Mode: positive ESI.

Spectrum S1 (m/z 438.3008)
major: 266.285 [C18H36N+],376.262 [C19H39NO4P+ loss of C2H6O2]. moderate: 79.053 [C6H7+],85.028 [C4H5O2+],93.072 [C7H9+],95.087 [C7H11+],98.985 [H4O4P+],182.155 [C11H20NO+],184.075,267.290,284.293 [C18H38NO+],377.261,386.307,438.304 [precursor].
Assignment: Ion formula probably C21H45NO6P+. Confidence 0.55. tR 238 s.

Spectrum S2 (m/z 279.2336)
major: 81.070 [C6H9+],95.087 [C7H11+]. moderate: 79.054 [C6H7+],91.055 [C7H7+],95.049 [C6H7O+],107.086 [C8H11+],112.993,131.089,136.929,167.146,184.074,225.138,261.222 [C18H29O+ loss of H2O],279.234 [precursor].
Assignment: The ion is C18H31O2+. Confidence 0.92. tR 238 s.

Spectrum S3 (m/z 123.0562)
major: 80.050 [C5H6N+ loss of HNCO],123.056 [precursor]. moderate: 78.034 [C5H4N+ loss of CH3NO],96.044 [C5H6NO+ loss of HCN]. minor: 106.012.
Assignment: Likely Nicotinamide, NC(=O)c1cccnc1 (C6H6N2O, [M+H]+). Class: Pyridines and derivatives. A better scan would help confirm this. Confidence 0.76. tR 229 s.
Ranked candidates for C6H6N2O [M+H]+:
Nicotinamide, NC(=O)c1cccnc1: 0.76
something else: 0.24

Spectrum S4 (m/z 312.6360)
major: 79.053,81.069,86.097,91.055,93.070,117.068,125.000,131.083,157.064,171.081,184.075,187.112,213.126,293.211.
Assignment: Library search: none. No confident formula. Low-mass fragments fit 86.097 C5H12N+. tR 225 s.

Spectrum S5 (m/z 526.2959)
major: 86.097 [C5H12N+],91.056 [C7H7+],184.075. moderate: 79.055 [C6H7+],81.071 [C6H9+],93.071 [C7H9+],102.091 [C5H12NO+],104.109 [C5H14NO+],105.043,105.070 [C8H9+],125.001 [C2H6O4P+],385.272,387.290 [C25H39O3+],526.297 [precursor].
Assignment: Ion formula probably C27H45NO7P+. Confidence 0.52. tR 230 s.

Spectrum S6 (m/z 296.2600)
major: 81.071 [C6H9+],83.086 [C6H11+],95.085 [C7H11+],97.065 [C6H9O+],105.043,105.069 [C8H9+],107.085 [C8H11+],277.215,279.229 [C18H31O2+ loss of NH3]. moderate: 86.098 [C5H12N+],91.057,121.099,135.117 [C10H15+],296.261 [precursor].
Assignment: Ion formula probably C18H34NO2+. Confidence 0.83. tR 239 s.
Ranked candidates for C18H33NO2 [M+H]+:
Linoleyl hydroxamic acid, CCCCCC=CCC=CCCCCCCCC(=O)NO: 0.14
something else: 0.86

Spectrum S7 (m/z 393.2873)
major: 376.262 [C21H34N3O3+ loss of NH3]. moderate: 125.072 [C6H9N2O+],218.133,292.202 [C16H26N3O2+],302.189,377.264. minor: 126.058,208.151,209.128 [C11H17N2O2+],275.181,293.190,303.198 [C19H27O3+ loss of C2H10N4].
Assignment: Tentatively CC(C)(C)C(=O)Nc1cc(NC(=O)C(C)(C)C)cc(NC(=O)C(C)(C)C)c1 (C21H33N3O3, [M+NH4]+). Class: Benzene and substituted derivatives. Confidence 0.63. tR 234 s.
Ranked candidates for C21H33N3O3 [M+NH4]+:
CC(C)(C)C(=O)Nc1cc(NC(=O)C(C)(C)C)cc(NC(=O)C(C)(C)C)c1: 0.63
N-[3,5-bis(2-methylbutanoylamino)phenyl]-2-methylbutanamide, CCC(C)C(=O)Nc1cc(NC(=O)C(C)CC)cc(NC(=O)C(C)CC)c1: 0.05
something else: 0.32

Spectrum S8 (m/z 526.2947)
major: 79.055 [C6H7+],86.097 [C5H12N+],91.054 [C7H7+],93.071 [C7H9+],95.087 [C7H11+],98.984 [H4O4P+],104.109 [C5H14NO+],105.070 [C8H9+],125.000 [C2H6O4P+],184.073 [C5H15NO4P+],385.274 [C25H37O3+],387.294 [C25H39O3+]. moderate: 105.046,131.087 [C10H11+].
Assignment: Ion formula probably C27H45NO7P+. Confidence 0.52. tR 229 s.

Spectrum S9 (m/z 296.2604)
major: 79.054 [C6H7+],81.070 [C6H9+],93.071 [C7H9+],95.085 [C7H11+]. moderate: 86.096 [C5H12N+],91.054 [C7H7+],102.092 [C5H12NO+],121.100 [C9H13+],125.001,184.074,188.926,231.932,256.010,279.234 [C18H31O2+ loss of NH3].
Assignment: Ion formula probably C18H34NO2+. Confidence 0.86. tR 229 s.

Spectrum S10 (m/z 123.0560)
major: 80.050 [C5H6N+ loss of HNCO],123.056 [precursor]. moderate: 78.035 [C5H4N+ loss of CH3NO],96.045 [C5H6NO+ loss of HCN]. minor: 75.995,79.043,98.942,105.034,106.030 [C6H4NO+ loss of NH3].
Assignment: Likely Nicotinamide, NC(=O)c1cccnc1 (C6H6N2O, [M+H]+). Class: Pyridines and derivatives. Confidence 0.90. tR 230 s.
Ranked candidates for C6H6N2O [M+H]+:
Nicotinamide, NC(=O)c1cccnc1: 0.90
something else: 0.10

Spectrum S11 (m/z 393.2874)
major: 376.262 [C21H34N3O3+ loss of NH3]. moderate: 209.128 [C11H17N2O2+],275.177 [C16H23N2O2+],292.204 [C16H26N3O2+],293.186 [C16H25N2O3+],302.186,377.265. minor: 124.085,139.097,191.117,208.142,294.229,321.385,358.262.
Assignment: Tentatively CC(C)(C)C(=O)Nc1cc(NC(=O)C(C)(C)C)cc(NC(=O)C(C)(C)C)c1 (C21H33N3O3, [M+NH4]+). Class: Benzene and substituted derivatives. Confidence 0.62. tR 235 s.
Ranked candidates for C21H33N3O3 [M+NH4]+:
CC(C)(C)C(=O)Nc1cc(NC(=O)C(C)(C)C)cc(NC(=O)C(C)(C)C)c1: 0.62
N-[3,5-bis(2-methylbutanoylamino)phenyl]-2-methylbutanamide, CCC(C)C(=O)Nc1cc(NC(=O)C(C)CC)cc(NC(=O)C(C)CC)c1: 0.05
something else: 0.33

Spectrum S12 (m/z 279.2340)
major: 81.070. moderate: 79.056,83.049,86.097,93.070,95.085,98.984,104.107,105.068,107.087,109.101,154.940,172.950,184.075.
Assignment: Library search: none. No confident formula. Low-mass fragments fit 107.087 C8H11+, 86.097 C5H12N+, 79.056 C6H7+. tR 237 s.

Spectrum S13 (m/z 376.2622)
major: 376.261 [precursor]. moderate: 125.071 [C6H9N2O+],208.145 [C11H18N3O+],209.129 [C11H17N2O2+],275.180,292.204,293.180,302.185 [C17H24N3O2+ loss of C4H10O]. minor: 98.986,124.090,131.088,172.992,218.129 [C12H16N3O+],273.846.
Assignment: Ion formula probably C21H34N3O3+. A better scan would help confirm this. Confidence 0.73. tR 238 s.
Ranked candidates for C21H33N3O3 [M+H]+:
CC(C)(C)C(=O)Nc1cc(NC(=O)C(C)(C)C)cc(NC(=O)C(C)(C)C)c1: 0.27
something else: 0.73

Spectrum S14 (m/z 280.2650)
major: 81.071 [C6H9+],91.054 [C7H7+],95.086 [C7H11+]. moderate: 79.022,79.054 [C6H7+],83.084 [C6H11+],86.096 [C5H12N+],93.069 [C7H9+],105.070 [C8H9+],109.100 [C8H13+],133.101 [C10H13+],172.953,263.238 [C18H31O+ loss of NH3],280.265 [precursor].
Assignment: The ion is C18H34NO+. Confidence 0.99. tR 225 s.

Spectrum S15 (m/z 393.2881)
major: 376.259 [C21H34N3O3+ loss of NH3]. moderate: 209.128 [C11H17N2O2+],292.202 [C16H26N3O2+],302.182,377.263. minor: 125.071 [C6H9N2O+],207.113 [C11H15N2O2+],208.144 [C11H18N3O+],218.129 [C12H16N3O+],219.110,275.174 [C16H23N2O2+],293.194,308.198 [C16H26N3O3+ loss of C5H11N].
Assignment: Tentatively CC(C)(C)C(=O)Nc1cc(NC(=O)C(C)(C)C)cc(NC(=O)C(C)(C)C)c1 (C21H33N3O3, [M+NH4]+). Class: Benzene and substituted derivatives. Confidence 0.63. tR 224 s.
Ranked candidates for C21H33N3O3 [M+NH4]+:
CC(C)(C)C(=O)Nc1cc(NC(=O)C(C)(C)C)cc(NC(=O)C(C)(C)C)c1: 0.63
N-[3,5-bis(2-methylbutanoylamino)phenyl]-2-methylbutanamide, CCC(C)C(=O)Nc1cc(NC(=O)C(C)CC)cc(NC(=O)C(C)CC)c1: 0.05
something else: 0.32

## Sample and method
Organism: Mus musculus
Mass spectrometer: maXis
Run details: material: footpad tissue
Title: Molecular changes associated with cutaneous leishmaniasis
Keywords: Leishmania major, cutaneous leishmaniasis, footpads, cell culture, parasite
